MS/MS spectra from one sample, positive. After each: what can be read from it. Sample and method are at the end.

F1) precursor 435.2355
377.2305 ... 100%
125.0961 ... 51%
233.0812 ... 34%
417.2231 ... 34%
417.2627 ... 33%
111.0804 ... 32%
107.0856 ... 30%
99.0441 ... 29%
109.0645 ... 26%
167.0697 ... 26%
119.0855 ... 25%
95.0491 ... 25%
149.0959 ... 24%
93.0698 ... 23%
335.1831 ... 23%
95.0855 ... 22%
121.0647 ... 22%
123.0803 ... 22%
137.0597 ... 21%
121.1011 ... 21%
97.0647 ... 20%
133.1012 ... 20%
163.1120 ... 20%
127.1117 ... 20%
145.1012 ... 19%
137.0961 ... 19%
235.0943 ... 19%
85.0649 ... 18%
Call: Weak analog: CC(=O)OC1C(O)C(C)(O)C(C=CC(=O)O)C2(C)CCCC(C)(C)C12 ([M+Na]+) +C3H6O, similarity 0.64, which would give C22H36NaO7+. Ranked ion formulas (unconfirmed): C22H36NaO7+, score 0.38. Small ions: 163.1120 C11H15O+, 149.0959 C10H13O+, 145.1012 C11H13+, 137.0961 C9H13O+, 137.0597 C8H9O2+, 133.1012 C10H13+, 127.1117 C8H15O+, 123.0803 C8H11O+, 121.1011 C9H13+, 121.0647 C8H9O+, 119.0855 C9H11+, 111.0804 C7H11O+, 109.0645 C7H9O+, 107.0856 C8H11+, 99.0441 C5H7O2+, 97.0647 C6H9O+, 95.0855 C7H11+, 95.0491 C6H7O+, 93.0698 C7H9+, 85.0649 C5H9O+. It comes off at 3.7 min.

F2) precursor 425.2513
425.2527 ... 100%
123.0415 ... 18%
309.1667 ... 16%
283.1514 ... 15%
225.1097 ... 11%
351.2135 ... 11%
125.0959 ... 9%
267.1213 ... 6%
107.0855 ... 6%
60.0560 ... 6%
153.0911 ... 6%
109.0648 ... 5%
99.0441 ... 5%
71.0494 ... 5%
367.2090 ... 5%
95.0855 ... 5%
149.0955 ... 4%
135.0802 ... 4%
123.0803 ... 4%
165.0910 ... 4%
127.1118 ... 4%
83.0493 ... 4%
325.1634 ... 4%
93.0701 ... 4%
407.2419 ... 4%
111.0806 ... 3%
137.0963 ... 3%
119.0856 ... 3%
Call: Ranked ion formulas (unconfirmed): C21H38NaO7+, score 0.13. Losses from the precursor: H2O to 407.2419. Small ions: 165.0910 C10H13O2+, 153.0911 C9H13O2+, 149.0955 C10H13O+, 137.0963 C9H13O+, 135.0802 C9H11O+, 127.1118 C8H15O+, 123.0803 C8H11O+, 119.0856 C9H11+, 111.0806 C7H11O+, 109.0648 C7H9O+, 107.0855 C8H11+, 99.0441 C5H7O2+, 95.0855 C7H11+, 93.0701 C7H9+, 83.0493 C5H7O+, 71.0494 C4H7O+. It comes off at 3.8 min.

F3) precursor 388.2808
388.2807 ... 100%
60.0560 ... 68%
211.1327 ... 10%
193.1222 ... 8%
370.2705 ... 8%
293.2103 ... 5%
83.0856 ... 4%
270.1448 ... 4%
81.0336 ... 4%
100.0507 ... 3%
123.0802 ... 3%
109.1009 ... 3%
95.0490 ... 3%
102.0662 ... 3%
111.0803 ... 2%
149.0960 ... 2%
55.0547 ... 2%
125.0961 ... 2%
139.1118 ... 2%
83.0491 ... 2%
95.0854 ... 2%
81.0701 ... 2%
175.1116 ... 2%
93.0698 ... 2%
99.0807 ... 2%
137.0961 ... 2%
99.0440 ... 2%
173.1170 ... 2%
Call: Ranked ion formulas (unconfirmed): C19H38N3O5+, score 0.84. The first would be C19H37N3O5 as [M+H]+. If C19H38N3O5+: main product ions: 370.2705 C19H36N3O4+, 293.2103 C18H29O3+, 211.1327 C12H19O3+, 193.1222 C12H17O2+, 123.0802 C8H11O+, 109.1009 C8H13+, 102.0662 C3H8N3O+, 100.0507 C3H6N3O+, 95.0490 C6H7O+, 83.0856 C6H11+, 81.0336 C5H5O+. Losses from the precursor: H2O to 370.2705. It comes off at 3.8 min.

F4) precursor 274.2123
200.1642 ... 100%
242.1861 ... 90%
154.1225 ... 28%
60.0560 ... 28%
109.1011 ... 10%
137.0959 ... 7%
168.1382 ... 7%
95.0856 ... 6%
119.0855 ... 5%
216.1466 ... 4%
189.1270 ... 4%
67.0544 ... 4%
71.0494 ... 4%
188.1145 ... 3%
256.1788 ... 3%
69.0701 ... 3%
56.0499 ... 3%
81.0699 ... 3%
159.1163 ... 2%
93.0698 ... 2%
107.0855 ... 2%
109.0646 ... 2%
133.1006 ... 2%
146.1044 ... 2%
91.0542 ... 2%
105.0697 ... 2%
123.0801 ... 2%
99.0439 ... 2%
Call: Ion C13H28N3O3+, likely [M+H]+ of C13H27N3O3; structure open. This scan alone may not settle the call. Estimated probability 0.75. It comes off at 3.8 min.
Peak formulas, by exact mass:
- 95.0856: C7H11+
- 109.1011: C8H13+
- 119.0855: C9H11+
- 137.0959: C9H13O+
- 154.1225: C9H16NO+
- 168.1382: C10H18NO+
- 200.1642: C11H22NO2+
- 242.1861: C12H24N3O2+

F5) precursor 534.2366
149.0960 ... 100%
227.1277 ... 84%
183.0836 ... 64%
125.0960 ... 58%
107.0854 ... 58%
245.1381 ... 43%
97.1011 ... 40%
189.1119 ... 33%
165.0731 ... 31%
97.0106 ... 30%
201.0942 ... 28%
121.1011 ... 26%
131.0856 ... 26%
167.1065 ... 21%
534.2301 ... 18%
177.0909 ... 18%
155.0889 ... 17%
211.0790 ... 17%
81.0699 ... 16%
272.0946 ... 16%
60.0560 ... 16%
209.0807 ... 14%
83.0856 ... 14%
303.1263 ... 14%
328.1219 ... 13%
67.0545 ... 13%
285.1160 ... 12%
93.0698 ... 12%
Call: Ranked ion formulas (unconfirmed): C24H40NO10S+, score 0.56. If C24H40NO10S+: assigned ions: 328.1219 C15H22NO5S+, 303.1263 C14H23O5S+, 285.1160 C14H21O4S+, 272.0946 C12H18NO4S+, 245.1381 C12H21O5+, 227.1277 C12H19O4+, 211.0790 C11H15O2S+, 209.0807 C11H13O4+, 201.0942 C10H17O2S+, 189.1119 C9H17O4+, 183.0836 C10H15OS+, 177.0909 C11H13O2+, 167.1065 C10H15O2+, 165.0731 C10H13S+, 155.0889 C9H15S+, 149.0960 C10H13O+, 131.0856 C10H11+, 121.1011 C9H13+, 107.0854 C8H11+, 97.1011 C7H13+, 97.0106 C5H5S+, 93.0698 C7H9+, 83.0856 C6H11+, 81.0699 C6H9+, 67.0545 C5H7+. It comes off at 3.8 min.

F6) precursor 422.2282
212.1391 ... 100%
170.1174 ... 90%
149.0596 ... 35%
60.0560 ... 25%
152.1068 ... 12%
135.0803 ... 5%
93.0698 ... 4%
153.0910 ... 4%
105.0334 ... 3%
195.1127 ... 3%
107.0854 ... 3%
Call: Ranked ion formulas (unconfirmed): C21H32N3O6+, score 0.80. The first would be C21H31N3O6 as [M+H]+. If C21H32N3O6+: assigned ions: 212.1391 C10H18N3O2+, 170.1174 C9H16NO2+, 152.1068 C9H14NO+, 149.0596 C9H9O2+, 135.0803 C9H11O+. It comes off at 3.9 min.

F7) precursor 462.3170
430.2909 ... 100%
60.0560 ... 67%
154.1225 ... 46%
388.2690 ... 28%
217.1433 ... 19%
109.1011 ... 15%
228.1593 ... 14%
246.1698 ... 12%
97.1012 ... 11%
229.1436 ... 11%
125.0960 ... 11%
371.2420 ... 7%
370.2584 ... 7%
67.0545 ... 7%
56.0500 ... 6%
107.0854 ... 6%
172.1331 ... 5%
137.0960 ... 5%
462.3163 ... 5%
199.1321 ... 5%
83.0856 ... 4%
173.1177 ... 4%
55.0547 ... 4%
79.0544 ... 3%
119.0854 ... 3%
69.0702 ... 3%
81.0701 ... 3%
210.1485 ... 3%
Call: Ranked ion formulas (unconfirmed): C22H44N3O7+, score 0.49. Losses from the precursor: CH4O to 430.2909. Small ions: 172.1331 C9H18NO2+, 154.1225 C9H16NO+, 109.1011 C8H13+, 107.0854 C8H11+, 97.1012 C7H13+, 67.0545 C5H7+. It comes off at 3.9 min.

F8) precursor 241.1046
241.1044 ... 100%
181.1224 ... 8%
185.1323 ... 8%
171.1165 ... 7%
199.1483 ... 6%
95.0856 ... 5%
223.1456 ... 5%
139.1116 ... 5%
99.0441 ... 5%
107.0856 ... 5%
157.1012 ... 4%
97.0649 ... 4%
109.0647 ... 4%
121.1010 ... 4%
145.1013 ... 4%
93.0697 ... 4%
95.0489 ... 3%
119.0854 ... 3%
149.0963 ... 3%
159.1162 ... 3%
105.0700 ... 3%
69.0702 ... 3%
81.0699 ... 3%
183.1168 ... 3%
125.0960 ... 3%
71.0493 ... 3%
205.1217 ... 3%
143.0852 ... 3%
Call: Tentative composition C10H18NaO5+. Another ion of the same compound would help confirm this. Estimated probability 0.76. It comes off at 3.9 min.
Peak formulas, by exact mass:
- 69.0702: C5H9+
- 71.0493: C4H7O+
- 81.0699: C6H9+
- 93.0697: C7H9+
- 95.0489: C6H7O+
- 95.0856: C7H11+
- 97.0649: C6H9O+
- 99.0441: C5H7O2+
- 105.0700: C8H9+
- 107.0856: C8H11+
- 109.0647: C7H9O+
- 119.0854: C9H11+
- 121.1010: C9H13+
- 139.1116: C9H15O+
- 149.0963: C10H13O+
- 241.1044: C10H18NaO5+ (precursor)

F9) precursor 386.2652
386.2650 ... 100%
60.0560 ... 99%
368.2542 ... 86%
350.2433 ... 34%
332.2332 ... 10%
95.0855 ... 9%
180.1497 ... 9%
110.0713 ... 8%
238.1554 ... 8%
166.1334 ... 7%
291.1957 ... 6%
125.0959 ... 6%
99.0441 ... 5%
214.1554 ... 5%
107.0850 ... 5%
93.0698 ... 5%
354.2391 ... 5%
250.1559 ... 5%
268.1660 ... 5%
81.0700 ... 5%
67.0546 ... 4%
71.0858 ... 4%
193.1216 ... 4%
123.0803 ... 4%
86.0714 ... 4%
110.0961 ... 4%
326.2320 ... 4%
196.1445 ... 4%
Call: Tentative composition C19H36N3O5+. Estimated probability 0.60. It comes off at 3.9 min.
Peak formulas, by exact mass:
- 67.0546: C5H7+
- 71.0858: C5H11+
- 81.0700: C6H9+
- 93.0698: C7H9+
- 95.0855: C7H11+
- 99.0441: C5H7O2+
- 107.0850: C8H11+
- 110.0713: C5H8N3+
- 123.0803: C8H11O+
- 166.1334: C9H16N3+
- 180.1497: C10H18N3+
- 193.1216: C12H17O2+
- 214.1554: C10H20N3O2+
- 238.1554: C12H20N3O2+
- 268.1660: C13H22N3O3+
- 291.1957: C18H27O3+
- 332.2332: C19H30N3O2+
- 350.2433: C19H32N3O3+
- 354.2391: C18H32N3O4+
- 368.2542: C19H34N3O4+
- 386.2650: C19H36N3O5+ (precursor)

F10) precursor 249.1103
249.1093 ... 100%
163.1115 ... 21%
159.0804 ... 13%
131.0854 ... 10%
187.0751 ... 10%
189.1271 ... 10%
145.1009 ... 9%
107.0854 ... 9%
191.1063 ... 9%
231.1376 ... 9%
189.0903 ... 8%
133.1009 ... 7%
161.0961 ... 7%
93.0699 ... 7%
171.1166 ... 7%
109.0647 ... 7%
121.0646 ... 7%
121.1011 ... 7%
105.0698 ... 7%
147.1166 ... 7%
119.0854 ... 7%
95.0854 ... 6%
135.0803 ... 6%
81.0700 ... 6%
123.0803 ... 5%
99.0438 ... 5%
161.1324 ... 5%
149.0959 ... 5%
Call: Ion C12H18NaO4+, likely [M+Na]+ of C12H18O4; structure open. This scan alone may not settle the call. Estimated probability 0.80. It comes off at 3.9 min.
Peak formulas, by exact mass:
- 81.0700: C6H9+
- 93.0699: C7H9+
- 95.0854: C7H11+
- 99.0438: C5H7O2+
- 105.0698: C8H9+
- 107.0854: C8H11+
- 109.0647: C7H9O+
- 119.0854: C9H11+
- 121.0646: C8H9O+
- 121.1011: C9H13+
- 123.0803: C8H11O+
- 131.0854: C10H11+
- 133.1009: C10H13+
- 135.0803: C9H11O+
- 145.1009: C11H13+
- 147.1166: C11H15+
- 149.0959: C10H13O+
- 159.0804: C11H11O+
- 161.0961: C11H13O+
- 163.1115: C11H15O+
- 189.0903: C12H13O2+
- 191.1063: C12H15O2+
- 249.1093: C12H18NaO4+ (precursor)

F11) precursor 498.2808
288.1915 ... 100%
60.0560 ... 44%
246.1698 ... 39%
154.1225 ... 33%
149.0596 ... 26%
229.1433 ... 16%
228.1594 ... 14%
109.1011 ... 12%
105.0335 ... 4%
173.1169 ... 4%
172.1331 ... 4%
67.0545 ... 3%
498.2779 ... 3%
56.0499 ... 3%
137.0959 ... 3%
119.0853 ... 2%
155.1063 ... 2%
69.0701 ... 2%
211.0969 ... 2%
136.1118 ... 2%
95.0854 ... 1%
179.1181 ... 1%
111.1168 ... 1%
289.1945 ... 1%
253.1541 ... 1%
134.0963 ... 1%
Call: Tentative composition C24H40N3O8+. Estimated probability 0.51. It comes off at 4.0 min.
Peak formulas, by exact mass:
- 105.0335: C7H5O+
- 109.1011: C8H13+
- 149.0596: C9H9O2+
- 154.1225: C9H16NO+
- 173.1169: C9H17O3+
- 228.1594: C12H22NO3+
- 229.1433: C12H21O4+
- 246.1698: C12H24NO4+
- 288.1915: C13H26N3O4+
- 498.2779: C24H40N3O8+ (precursor)

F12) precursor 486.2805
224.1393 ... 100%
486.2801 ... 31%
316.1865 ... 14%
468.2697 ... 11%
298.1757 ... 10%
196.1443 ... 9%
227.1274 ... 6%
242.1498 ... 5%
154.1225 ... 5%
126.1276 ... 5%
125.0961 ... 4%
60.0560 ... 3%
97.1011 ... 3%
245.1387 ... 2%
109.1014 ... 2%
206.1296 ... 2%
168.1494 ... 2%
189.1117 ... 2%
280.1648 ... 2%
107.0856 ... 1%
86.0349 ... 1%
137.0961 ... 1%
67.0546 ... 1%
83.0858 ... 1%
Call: Tentative composition C23H40N3O8+. Estimated probability 0.51. It comes off at 4.0 min.
Peak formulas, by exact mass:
- 126.1276: C8H16N+
- 154.1225: C9H16NO+
- 196.1443: C10H18N3O+
- 224.1393: C11H18N3O2+
- 227.1274: C12H19O4+
- 242.1498: C11H20N3O3+
- 298.1757: C14H24N3O4+
- 316.1865: C14H26N3O5+
- 468.2697: C23H38N3O7+
- 486.2801: C23H40N3O8+ (precursor)

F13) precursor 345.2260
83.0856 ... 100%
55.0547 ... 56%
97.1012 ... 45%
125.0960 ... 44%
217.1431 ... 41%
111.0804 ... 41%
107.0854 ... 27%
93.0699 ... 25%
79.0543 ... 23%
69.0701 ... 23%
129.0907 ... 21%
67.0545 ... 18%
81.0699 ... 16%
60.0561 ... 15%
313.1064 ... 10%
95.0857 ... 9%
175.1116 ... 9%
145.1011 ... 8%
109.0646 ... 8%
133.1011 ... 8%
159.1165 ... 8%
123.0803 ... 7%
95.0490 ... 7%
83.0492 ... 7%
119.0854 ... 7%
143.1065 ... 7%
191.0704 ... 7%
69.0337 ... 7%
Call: Tentative composition C18H33O6+. It comes off at 4.0 min.
Peak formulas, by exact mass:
- 55.0547: C4H7+
- 67.0545: C5H7+
- 69.0337: C4H5O+
- 69.0701: C5H9+
- 79.0543: C6H7+
- 81.0699: C6H9+
- 83.0492: C5H7O+
- 83.0856: C6H11+
- 93.0699: C7H9+
- 95.0490: C6H7O+
- 95.0857: C7H11+
- 97.1012: C7H13+
- 107.0854: C8H11+
- 109.0646: C7H9O+
- 111.0804: C7H11O+
- 119.0854: C9H11+
- 123.0803: C8H11O+
- 129.0907: C7H13O2+
- 133.1011: C10H13+
- 143.1065: C8H15O2+
- 145.1011: C11H13+
- 159.1165: C12H15+
- 175.1116: C12H15O+
- 217.1431: C11H21O4+

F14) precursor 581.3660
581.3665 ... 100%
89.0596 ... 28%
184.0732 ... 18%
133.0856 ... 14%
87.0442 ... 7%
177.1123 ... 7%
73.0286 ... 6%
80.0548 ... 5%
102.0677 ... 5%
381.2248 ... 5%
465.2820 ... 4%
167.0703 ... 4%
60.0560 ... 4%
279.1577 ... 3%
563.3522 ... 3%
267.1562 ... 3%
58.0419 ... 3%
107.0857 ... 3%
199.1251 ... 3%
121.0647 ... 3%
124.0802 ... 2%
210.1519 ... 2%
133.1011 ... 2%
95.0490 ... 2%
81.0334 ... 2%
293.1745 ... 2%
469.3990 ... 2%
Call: Small ions: 167.0703 C9H11O3+, 133.1011 C10H13+, 133.0856 C6H13O3+, 121.0647 C8H9O+, 107.0857 C8H11+, 95.0490 C6H7O+, 89.0596 C4H9O2+, 87.0442 C4H7O2+, 81.0334 C5H5O+, 73.0286 C3H5O2+. It comes off at 4.0 min.

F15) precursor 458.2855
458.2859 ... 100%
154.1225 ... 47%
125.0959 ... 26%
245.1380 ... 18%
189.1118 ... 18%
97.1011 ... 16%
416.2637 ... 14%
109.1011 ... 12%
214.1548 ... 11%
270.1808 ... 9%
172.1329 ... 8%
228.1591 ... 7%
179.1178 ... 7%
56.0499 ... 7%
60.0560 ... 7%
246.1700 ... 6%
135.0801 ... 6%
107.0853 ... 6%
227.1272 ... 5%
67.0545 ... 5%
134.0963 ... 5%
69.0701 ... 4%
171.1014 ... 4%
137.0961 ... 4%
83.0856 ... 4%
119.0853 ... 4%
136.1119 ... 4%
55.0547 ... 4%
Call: Ion C22H40N3O7+, likely [M+H]+ of C22H39N3O7; structure open. Estimated probability 0.76. It comes off at 4.0 min.
Peak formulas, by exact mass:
- 55.0547: C4H7+
- 56.0499: C3H6N+
- 67.0545: C5H7+
- 69.0701: C5H9+
- 83.0856: C6H11+
- 97.1011: C7H13+
- 107.0853: C8H11+
- 109.1011: C8H13+
- 119.0853: C9H11+
- 134.0963: C9H12N+
- 135.0801: C9H11O+
- 136.1119: C9H14N+
- 137.0961: C9H13O+
- 154.1225: C9H16NO+
- 171.1014: C9H15O3+
- 172.1329: C9H18NO2+
- 179.1178: C10H15N2O+
- 189.1118: C9H17O4+
- 214.1548: C10H20N3O2+
- 227.1272: C12H19O4+
- 228.1591: C12H22NO3+
- 245.1380: C12H21O5+
- 246.1700: C12H24NO4+
- 270.1808: C13H24N3O3+
- 416.2637: C21H38NO7+
- 458.2859: C22H40N3O7+ (precursor)

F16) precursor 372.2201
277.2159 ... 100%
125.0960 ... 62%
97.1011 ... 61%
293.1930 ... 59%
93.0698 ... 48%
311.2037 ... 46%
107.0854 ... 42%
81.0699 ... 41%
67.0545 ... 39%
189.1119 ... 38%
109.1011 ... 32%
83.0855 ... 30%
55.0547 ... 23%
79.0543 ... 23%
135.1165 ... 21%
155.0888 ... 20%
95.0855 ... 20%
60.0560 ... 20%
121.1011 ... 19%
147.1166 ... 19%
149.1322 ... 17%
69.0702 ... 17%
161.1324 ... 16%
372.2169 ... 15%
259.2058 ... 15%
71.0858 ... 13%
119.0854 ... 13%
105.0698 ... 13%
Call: Ranked ion formulas (unconfirmed): C19H34NO4S+, score 0.84. The first would be C19H33NO4S as [M+H]+. If C19H34NO4S+: main product ions: 311.2037 C18H31O2S+, 293.1930 C18H29OS+, 277.2159 C18H29O2+, 259.2058 C18H27O+, 189.1119 C9H17O4+, 161.1324 C12H17+, 155.0888 C9H15S+, 149.1322 C11H17+, 147.1166 C11H15+, 135.1165 C10H15+, 121.1011 C9H13+, 119.0854 C9H11+, 109.1011 C8H13+, 107.0854 C8H11+, 105.0698 C8H9+, 97.1011 C7H13+, 95.0855 C7H11+, 93.0698 C7H9+, 83.0855 C6H11+, 81.0699 C6H9+, 79.0543 C6H7+, 71.0858 C5H11+, 69.0702 C5H9+, 67.0545 C5H7+, 55.0547 C4H7+. It comes off at 4.1 min.

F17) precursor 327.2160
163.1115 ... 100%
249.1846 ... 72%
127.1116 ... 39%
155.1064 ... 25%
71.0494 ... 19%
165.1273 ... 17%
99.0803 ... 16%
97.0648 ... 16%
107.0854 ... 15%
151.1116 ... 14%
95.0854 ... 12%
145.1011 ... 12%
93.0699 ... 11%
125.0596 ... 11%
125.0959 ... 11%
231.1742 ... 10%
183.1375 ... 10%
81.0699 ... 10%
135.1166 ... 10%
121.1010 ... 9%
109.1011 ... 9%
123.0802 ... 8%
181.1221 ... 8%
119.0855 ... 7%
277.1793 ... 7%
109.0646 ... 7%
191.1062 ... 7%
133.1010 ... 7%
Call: Ion C18H31O5+, likely [M+H]+ of C18H30O5; structure open. Estimated probability 0.85. It comes off at 4.1 min.
Peak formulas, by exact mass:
- 71.0494: C4H7O+
- 81.0699: C6H9+
- 93.0699: C7H9+
- 95.0854: C7H11+
- 97.0648: C6H9O+
- 99.0803: C6H11O+
- 107.0854: C8H11+
- 109.0646: C7H9O+
- 109.1011: C8H13+
- 119.0855: C9H11+
- 121.1010: C9H13+
- 123.0802: C8H11O+
- 125.0596: C7H9O2+
- 127.1116: C8H15O+
- 133.1010: C10H13+
- 135.1166: C10H15+
- 145.1011: C11H13+
- 151.1116: C10H15O+
- 155.1064: C9H15O2+
- 163.1115: C11H15O+
- 165.1273: C11H17O+
- 181.1221: C11H17O2+
- 183.1375: C11H19O2+
- 231.1742: C16H23O+
- 249.1846: C16H25O2+
- 277.1793: C17H25O3+

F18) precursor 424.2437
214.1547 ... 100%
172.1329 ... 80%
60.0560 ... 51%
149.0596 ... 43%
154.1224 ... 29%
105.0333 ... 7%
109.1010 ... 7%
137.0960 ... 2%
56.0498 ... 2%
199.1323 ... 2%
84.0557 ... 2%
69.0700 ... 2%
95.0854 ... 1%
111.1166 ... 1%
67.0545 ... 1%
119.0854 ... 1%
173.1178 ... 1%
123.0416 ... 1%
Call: Tentative composition C21H34N3O6+. Estimated probability 0.69. It comes off at 4.1 min.
Peak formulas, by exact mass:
- 105.0333: C7H5O+
- 109.1010: C8H13+
- 149.0596: C9H9O2+
- 154.1224: C9H16NO+
- 172.1329: C9H18NO2+
- 214.1547: C10H20N3O2+

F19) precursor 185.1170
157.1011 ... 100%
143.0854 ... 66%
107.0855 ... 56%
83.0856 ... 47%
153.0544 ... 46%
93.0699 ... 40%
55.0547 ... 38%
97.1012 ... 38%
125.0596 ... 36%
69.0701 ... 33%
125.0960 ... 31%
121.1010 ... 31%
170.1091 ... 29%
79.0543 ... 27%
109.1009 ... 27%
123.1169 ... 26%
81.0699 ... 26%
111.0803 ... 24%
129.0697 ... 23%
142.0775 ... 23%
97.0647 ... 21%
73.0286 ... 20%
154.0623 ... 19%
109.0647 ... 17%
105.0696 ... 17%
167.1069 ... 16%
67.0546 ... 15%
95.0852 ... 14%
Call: Ion C10H17O3+, likely [M+H]+ of C10H16O3; structure open. Estimated probability 0.77. It comes off at 4.2 min.
Peak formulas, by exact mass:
- 55.0547: C4H7+
- 67.0546: C5H7+
- 69.0701: C5H9+
- 73.0286: C3H5O2+
- 79.0543: C6H7+
- 81.0699: C6H9+
- 83.0856: C6H11+
- 93.0699: C7H9+
- 95.0852: C7H11+
- 97.0647: C6H9O+
- 97.1012: C7H13+
- 105.0696: C8H9+
- 107.0855: C8H11+
- 109.0647: C7H9O+
- 109.1009: C8H13+
- 111.0803: C7H11O+
- 121.1010: C9H13+
- 123.1169: C9H15+
- 125.0596: C7H9O2+
- 167.1069: C10H15O2+

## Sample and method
Source given for the study: environmental samples
Mass spectrometer: Q Exactive
Sample: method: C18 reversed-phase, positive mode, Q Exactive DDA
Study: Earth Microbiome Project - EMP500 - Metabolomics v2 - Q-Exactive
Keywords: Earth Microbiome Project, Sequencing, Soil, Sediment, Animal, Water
